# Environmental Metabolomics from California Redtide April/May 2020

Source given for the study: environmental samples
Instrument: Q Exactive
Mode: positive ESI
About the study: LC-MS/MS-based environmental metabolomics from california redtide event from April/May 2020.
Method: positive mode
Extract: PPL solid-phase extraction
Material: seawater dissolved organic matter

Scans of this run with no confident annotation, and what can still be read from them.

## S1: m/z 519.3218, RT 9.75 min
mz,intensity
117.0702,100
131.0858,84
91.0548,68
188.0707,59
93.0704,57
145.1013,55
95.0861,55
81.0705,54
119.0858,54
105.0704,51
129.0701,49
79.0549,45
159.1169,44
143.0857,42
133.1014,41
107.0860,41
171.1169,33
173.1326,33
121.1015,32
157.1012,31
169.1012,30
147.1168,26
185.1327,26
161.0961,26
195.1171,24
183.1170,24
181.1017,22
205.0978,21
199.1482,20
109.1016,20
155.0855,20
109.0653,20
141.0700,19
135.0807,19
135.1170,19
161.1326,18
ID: Low-mass fragments fit 173.1326 C13H17+, 171.1169 C13H15+, 169.1012 C13H13+, 161.1326 C12H17+, 159.1169 C12H15+, 157.1012 C12H13+, 155.0855 C12H11+, 147.1168 C11H15+, 145.1013 C11H13+, 143.0857 C11H11+, 141.0700 C11H9+, 135.1170 C10H15+, 135.0807 C9H11O+, 133.1014 C10H13+, 131.0858 C10H11+, 129.0701 C10H9+, 121.1015 C9H13+, 119.0858 C9H11+, 117.0702 C9H9+, 109.1016 C8H13+, 109.0653 C7H9O+, 107.0860 C8H11+, 105.0704 C8H9+, 95.0861 C7H11+, 93.0704 C7H9+, 91.0548 C7H7+. Candidate ion formulas, none certain: C32H43N2O4+ (score 0.40, explains 90%). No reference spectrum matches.

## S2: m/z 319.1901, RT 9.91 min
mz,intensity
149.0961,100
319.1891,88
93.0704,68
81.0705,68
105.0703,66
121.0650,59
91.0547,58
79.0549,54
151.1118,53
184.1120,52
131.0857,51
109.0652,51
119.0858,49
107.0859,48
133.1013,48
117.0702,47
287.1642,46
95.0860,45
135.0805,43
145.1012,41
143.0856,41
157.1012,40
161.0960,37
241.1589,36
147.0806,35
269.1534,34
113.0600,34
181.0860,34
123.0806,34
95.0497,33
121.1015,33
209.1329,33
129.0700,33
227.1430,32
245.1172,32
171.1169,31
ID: Likely formula C19H26O4 ([M+H]+, ion C19H27O4+). (p = 0.77).
Peak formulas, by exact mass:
- 79.0549: C6H7+
- 81.0705: C6H9+
- 91.0547: C7H7+
- 93.0704: C7H9+
- 95.0497: C6H7O+
- 95.0860: C7H11+
- 105.0703: C8H9+
- 107.0859: C8H11+
- 109.0652: C7H9O+
- 113.0600: C6H9O2+
- 117.0702: C9H9+
- 119.0858: C9H11+
- 121.0650: C8H9O+
- 121.1015: C9H13+
- 123.0806: C8H11O+
- 129.0700: C10H9+
- 131.0857: C10H11+
- 133.1013: C10H13+
- 135.0805: C9H11O+
- 143.0856: C11H11+
- 145.1012: C11H13+
- 147.0806: C10H11O+
- 149.0961: C10H13O+
- 151.1118: C10H15O+
- 157.1012: C12H13+
- 161.0960: C11H13O+
- 171.1169: C13H15+
- 181.0860: C10H13O3+
- 209.1329: C16H17+
- 227.1430: C16H19O+ (loss of C3H8O3)
- 241.1589: C17H21O+ (loss of C2H6O3)
- 245.1172: C15H17O3+ (loss of C4H10O)
- 269.1534: C18H21O2+ (loss of CH6O2)
- 287.1642: C18H23O3+ (loss of CH4O)
- 319.1891: C19H27O4+ (precursor)

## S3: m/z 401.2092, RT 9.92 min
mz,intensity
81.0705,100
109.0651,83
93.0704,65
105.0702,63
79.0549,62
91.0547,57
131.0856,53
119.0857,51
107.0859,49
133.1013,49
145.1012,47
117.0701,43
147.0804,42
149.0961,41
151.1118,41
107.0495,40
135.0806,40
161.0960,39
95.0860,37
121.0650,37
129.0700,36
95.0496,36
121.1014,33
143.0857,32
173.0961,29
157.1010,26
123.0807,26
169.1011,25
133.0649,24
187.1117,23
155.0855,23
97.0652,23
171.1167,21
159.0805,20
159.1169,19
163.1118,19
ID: Low-mass fragments fit 171.1167 C13H15+, 169.1011 C13H13+, 163.1118 C11H15O+, 159.1169 C12H15+, 157.1010 C12H13+, 155.0855 C12H11+, 151.1118 C10H15O+, 149.0961 C10H13O+, 145.1012 C11H13+, 143.0857 C11H11+, 135.0806 C9H11O+, 133.1013 C10H13+, 131.0856 C10H11+, 129.0700 C10H9+, 123.0807 C8H11O+, 121.1014 C9H13+, 121.0650 C8H9O+, 119.0857 C9H11+, 117.0701 C9H9+, 109.0651 C7H9O+, 107.0859 C8H11+, 107.0495 C7H7O+, 105.0702 C8H9+, 97.0652 C6H9O+, 95.0860 C7H11+, 95.0496 C6H7O+, 93.0704 C7H9+, 91.0547 C7H7+, 81.0705 C6H9+. No confident formula. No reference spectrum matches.

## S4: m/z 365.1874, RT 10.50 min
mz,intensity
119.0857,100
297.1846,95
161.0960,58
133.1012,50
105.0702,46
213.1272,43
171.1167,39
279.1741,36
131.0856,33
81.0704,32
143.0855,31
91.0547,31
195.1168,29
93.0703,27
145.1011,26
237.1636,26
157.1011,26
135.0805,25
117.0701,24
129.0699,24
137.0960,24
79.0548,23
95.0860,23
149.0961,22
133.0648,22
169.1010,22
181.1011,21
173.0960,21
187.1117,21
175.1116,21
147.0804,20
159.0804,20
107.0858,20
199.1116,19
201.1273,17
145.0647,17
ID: Candidate ion formulas, none certain: C20H30O4P+ (score 0.81, explains 100%); C21H30ClO3+ (score 0.17, explains 100%). If right, neutral C20H29O4P, [M+H]+. Under C20H30O4P+: fragments: 279.1741 C20H23O+, 237.1636 C18H21+, 213.1272 C15H17O+, 201.1273 C14H17O+, 199.1116 C14H15O+, 195.1168 C15H15+, 187.1117 C13H15O+, 181.1011 C14H13+, 175.1116 C12H15O+, 173.0960 C12H13O+, 171.1167 C13H15+, 169.1010 C13H13+, 161.0960 C11H13O+, 159.0804 C11H11O+, 157.1011 C12H13+, 149.0961 C10H13O+, 147.0804 C10H11O+, 145.1011 C11H13+, 145.0647 C10H9O+, 143.0855 C11H11+, 137.0960 C9H13O+, 135.0805 C9H11O+, 133.1012 C10H13+, 133.0648 C9H9O+, 131.0856 C10H11+, 129.0699 C10H9+, 119.0857 C9H11+, 117.0701 C9H9+, 107.0858 C8H11+, 105.0702 C8H9+, 95.0860 C7H11+, 93.0703 C7H9+, 91.0547 C7H7+, 81.0704 C6H9+, 79.0548 C6H7+. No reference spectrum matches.

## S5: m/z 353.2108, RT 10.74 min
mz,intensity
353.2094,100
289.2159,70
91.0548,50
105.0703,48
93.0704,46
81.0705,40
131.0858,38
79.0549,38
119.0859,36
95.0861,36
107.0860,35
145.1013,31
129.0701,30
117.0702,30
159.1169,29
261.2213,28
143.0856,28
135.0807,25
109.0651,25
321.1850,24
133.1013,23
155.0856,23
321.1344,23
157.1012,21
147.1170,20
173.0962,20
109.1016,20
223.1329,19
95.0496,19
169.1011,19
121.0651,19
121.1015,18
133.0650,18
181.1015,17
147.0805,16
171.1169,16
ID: Tentative composition C23H29O3+. (p = 0.88).
Peak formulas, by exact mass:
- 79.0549: C6H7+
- 81.0705: C6H9+
- 91.0548: C7H7+
- 93.0704: C7H9+
- 95.0496: C6H7O+
- 95.0861: C7H11+
- 105.0703: C8H9+
- 107.0860: C8H11+
- 109.0651: C7H9O+
- 109.1016: C8H13+
- 117.0702: C9H9+
- 119.0859: C9H11+
- 121.0651: C8H9O+
- 121.1015: C9H13+
- 129.0701: C10H9+
- 131.0858: C10H11+
- 133.0650: C9H9O+
- 133.1013: C10H13+
- 135.0807: C9H11O+
- 143.0856: C11H11+
- 145.1013: C11H13+
- 147.0805: C10H11O+
- 147.1170: C11H15+
- 155.0856: C12H11+
- 157.1012: C12H13+
- 159.1169: C12H15+
- 169.1011: C13H13+
- 171.1169: C13H15+
- 173.0962: C12H13O+
- 181.1015: C14H13+
- 223.1329: C13H19O3+
- 321.1850: C22H25O2+ (loss of CH4O)
- 353.2094: C23H29O3+ (precursor)

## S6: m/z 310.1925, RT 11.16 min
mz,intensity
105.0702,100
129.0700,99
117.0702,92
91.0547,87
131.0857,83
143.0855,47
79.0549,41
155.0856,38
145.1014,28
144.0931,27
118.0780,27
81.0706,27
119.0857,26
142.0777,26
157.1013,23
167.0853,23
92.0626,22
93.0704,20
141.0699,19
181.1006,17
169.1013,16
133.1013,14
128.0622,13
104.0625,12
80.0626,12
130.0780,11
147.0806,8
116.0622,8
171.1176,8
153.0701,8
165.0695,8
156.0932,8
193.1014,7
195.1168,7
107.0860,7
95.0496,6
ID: Tentative composition C19H24N3O+. (p = 0.74).
Peak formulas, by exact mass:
- 79.0549: C6H7+
- 81.0706: C6H9+
- 91.0547: C7H7+
- 92.0626: C7H8+•
- 93.0704: C7H9+
- 95.0496: C6H7O+
- 104.0625: C8H8+•
- 105.0702: C8H9+
- 107.0860: C8H11+
- 117.0702: C9H9+
- 118.0780: C9H10+•
- 119.0857: C9H11+
- 128.0622: C10H8+•
- 129.0700: C10H9+
- 130.0780: C10H10+•
- 131.0857: C10H11+
- 133.1013: C10H13+
- 141.0699: C11H9+
- 142.0777: C11H10+•
- 143.0855: C11H11+
- 144.0931: C11H12+•
- 145.1014: C11H13+
- 147.0806: C10H11O+
- 153.0701: C12H9+
- 155.0856: C12H11+
- 157.1013: C12H13+
- 165.0695: C13H9+
- 167.0853: C13H11+
- 169.1013: C13H13+
- 171.1176: C13H15+
- 181.1006: C14H13+
- 193.1014: C15H13+
- 195.1168: C15H15+

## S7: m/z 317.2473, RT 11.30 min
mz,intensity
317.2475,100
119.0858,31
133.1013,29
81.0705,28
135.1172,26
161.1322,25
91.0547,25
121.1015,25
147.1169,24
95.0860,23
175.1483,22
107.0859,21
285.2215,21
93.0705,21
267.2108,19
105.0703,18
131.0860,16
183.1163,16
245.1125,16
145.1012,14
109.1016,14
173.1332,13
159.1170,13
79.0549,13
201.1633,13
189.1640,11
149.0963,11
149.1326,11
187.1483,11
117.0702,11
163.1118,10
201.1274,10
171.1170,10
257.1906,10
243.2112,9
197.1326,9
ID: Tentatively the lipid FA 20:5 methyl ester (C21H32O2, [M+H]+). (p = 0.57).
Peak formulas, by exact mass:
- 79.0549: C6H7+
- 81.0705: C6H9+
- 91.0547: C7H7+
- 93.0705: C7H9+
- 95.0860: C7H11+
- 105.0703: C8H9+
- 107.0859: C8H11+
- 109.1016: C8H13+
- 117.0702: C9H9+
- 119.0858: C9H11+
- 121.1015: C9H13+
- 131.0860: C10H11+
- 133.1013: C10H13+
- 135.1172: C10H15+
- 145.1012: C11H13+
- 147.1169: C11H15+
- 149.0963: C10H13O+
- 149.1326: C11H17+
- 159.1170: C12H15+
- 161.1322: C12H17+
- 163.1118: C11H15O+
- 171.1170: C13H15+
- 173.1332: C13H17+
- 175.1483: C13H19+
- 187.1483: C14H19+
- 189.1640: C14H21+
- 201.1274: C14H17O+
- 201.1633: C15H21+
- 243.2112: C18H27+ (loss of C3H6O2)
- 257.1906: C18H25O+ (loss of C3H8O)
- 267.2108: C20H27+ (loss of CH6O2)
- 285.2215: C20H29O+ (loss of CH4O)
- 317.2475: C21H33O2+ (precursor)

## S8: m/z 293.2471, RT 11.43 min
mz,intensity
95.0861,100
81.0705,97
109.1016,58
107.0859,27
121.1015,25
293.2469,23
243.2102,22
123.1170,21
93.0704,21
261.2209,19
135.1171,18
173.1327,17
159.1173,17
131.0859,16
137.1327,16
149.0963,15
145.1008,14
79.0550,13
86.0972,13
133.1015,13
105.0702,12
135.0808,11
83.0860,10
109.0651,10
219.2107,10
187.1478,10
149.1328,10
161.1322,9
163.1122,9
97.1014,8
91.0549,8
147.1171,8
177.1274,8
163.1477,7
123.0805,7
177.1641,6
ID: Neutral losses: CH4O to 261.2209. Low-mass fragments fit 163.1122 C11H15O+, 161.1322 C12H17+, 149.1328 C11H17+, 149.0963 C10H13O+, 147.1171 C11H15+, 137.1327 C10H17+, 135.1171 C10H15+, 135.0808 C9H11O+, 133.1015 C10H13+, 123.1170 C9H15+, 123.0805 C8H11O+, 121.1015 C9H13+, 109.1016 C8H13+, 109.0651 C7H9O+, 107.0859 C8H11+, 105.0702 C8H9+, 97.1014 C7H13+, 95.0861 C7H11+, 93.0704 C7H9+, 83.0860 C6H11+. No confident formula. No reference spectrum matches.

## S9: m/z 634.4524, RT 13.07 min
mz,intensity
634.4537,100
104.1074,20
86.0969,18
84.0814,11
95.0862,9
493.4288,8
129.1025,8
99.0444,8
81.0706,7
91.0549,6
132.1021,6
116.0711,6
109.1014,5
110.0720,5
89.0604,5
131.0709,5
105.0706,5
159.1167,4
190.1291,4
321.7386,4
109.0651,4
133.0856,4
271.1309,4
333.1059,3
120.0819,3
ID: Low-mass fragments fit 159.1167 C12H15+, 133.0856 C6H13O3+, 132.1021 C6H14NO2+, 131.0709 C6H11O3+, 129.1025 C6H13N2O+, 116.0711 C5H10NO2+, 109.1014 C8H13+, 109.0651 C7H9O+, 104.1074 C5H14NO+, 99.0444 C5H7O2+, 86.0969 C5H12N+. No confident formula. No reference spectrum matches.

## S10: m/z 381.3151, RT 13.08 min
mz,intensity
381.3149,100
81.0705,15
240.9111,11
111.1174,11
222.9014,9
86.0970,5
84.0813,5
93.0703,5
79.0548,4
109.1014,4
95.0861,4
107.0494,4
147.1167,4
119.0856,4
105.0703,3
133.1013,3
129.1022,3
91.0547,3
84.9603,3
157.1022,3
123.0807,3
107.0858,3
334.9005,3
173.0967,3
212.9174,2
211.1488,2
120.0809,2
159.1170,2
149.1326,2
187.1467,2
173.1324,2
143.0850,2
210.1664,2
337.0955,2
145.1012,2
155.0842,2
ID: Low-mass fragments fit 173.1324 C13H17+, 159.1170 C12H15+, 149.1326 C11H17+, 147.1167 C11H15+, 145.1012 C11H13+, 133.1013 C10H13+, 129.1022 C6H13N2O+, 123.0807 C8H11O+, 120.0809 C8H10N+, 119.0856 C9H11+, 111.1174 C8H15+, 109.1014 C8H13+, 107.0858 C8H11+, 107.0494 C7H7O+, 105.0703 C8H9+, 95.0861 C7H11+, 93.0703 C7H9+, 91.0547 C7H7+, 86.0970 C5H12N+, 84.0813 C5H10N+. No confident formula. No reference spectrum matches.

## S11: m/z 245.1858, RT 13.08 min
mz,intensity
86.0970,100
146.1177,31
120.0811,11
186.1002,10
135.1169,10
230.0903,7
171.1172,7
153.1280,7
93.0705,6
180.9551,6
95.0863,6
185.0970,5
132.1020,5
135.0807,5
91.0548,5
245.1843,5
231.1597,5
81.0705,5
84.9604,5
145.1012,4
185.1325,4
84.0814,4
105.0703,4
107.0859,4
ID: [M+H]+ of C12H24N2O3; probably H-Leu-Ile-OH, CCC(C)C(NC(=O)C(N)CC(C)C)C(=O)O or a near isomer. Likely class: Carboxylic acids and derivatives. (p = 0.80).
Chance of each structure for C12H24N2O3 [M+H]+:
- 0.16 Leucylleucine, CC(C)CC(N)C(=O)NC(CC(C)C)C(=O)O
- 0.07 H-Leu-Ile-OH, CCC(C)C(NC(=O)C(N)CC(C)C)C(=O)O
- 0.03 Isoleucylisoleucine, CCC(C)C(N)C(=O)NC(C(=O)O)C(C)CC
- 0.03 H-Ile-Leu-OH, CCC(C)C(N)C(=O)NC(CC(C)C)C(=O)O
- 0.71 not listed
Peak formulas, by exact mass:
- 81.0705: C6H9+
- 84.0814: C5H10N+
- 86.0970: C5H12N+
- 91.0548: C7H7+
- 93.0705: C7H9+
- 95.0863: C7H11+
- 105.0703: C8H9+
- 107.0859: C8H11+
- 120.0811: C8H10N+
- 132.1020: C6H14NO2+
- 135.0807: C9H11O+
- 135.1169: C10H15+
- 145.1012: C11H13+
- 146.1177: C7H16NO2+ (loss of C5H9NO)
- 153.1280: C10H17O+ (loss of C2H8N2O2)
- 245.1843: C12H25N2O3+ (precursor)

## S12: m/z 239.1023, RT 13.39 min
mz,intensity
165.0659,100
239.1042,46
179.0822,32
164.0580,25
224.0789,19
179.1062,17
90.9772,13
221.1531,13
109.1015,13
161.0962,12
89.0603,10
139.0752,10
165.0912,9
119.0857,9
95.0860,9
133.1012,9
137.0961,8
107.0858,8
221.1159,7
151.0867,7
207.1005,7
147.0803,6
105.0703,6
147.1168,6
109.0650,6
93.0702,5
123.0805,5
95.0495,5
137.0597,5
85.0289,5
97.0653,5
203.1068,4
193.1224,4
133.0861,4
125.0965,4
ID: Tentative composition C11H15N2O4+. (p = 0.79).
Peak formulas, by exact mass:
- 85.0289: C4H5O2+
- 89.0603: C4H9O2+
- 93.0702: C7H9+
- 95.0495: C6H7O+
- 95.0860: C7H11+
- 97.0653: C6H9O+
- 105.0703: C8H9+
- 107.0858: C8H11+
- 109.0650: C7H9O+
- 109.1015: C8H13+
- 119.0857: C9H11+
- 123.0805: C8H11O+
- 125.0965: C8H13O+
- 133.1012: C10H13+
- 137.0597: C8H9O2+
- 137.0961: C9H13O+
- 139.0752: C8H11O2+
- 147.0803: C10H11O+ (loss of CH4N2O3)
- 151.0867: C8H11N2O+ (loss of C3H4O3)
- 164.0580: C8H8N2O2+•
- 165.0659: C8H9N2O2+ (loss of C3H6O2)
- 165.0912: C10H13O2+ (loss of CH2N2O2)
- 179.0822: C9H11N2O2+ (loss of C2H4O2)
- 224.0789: C10H12N2O4+•
- 239.1042: C11H15N2O4+ (precursor)
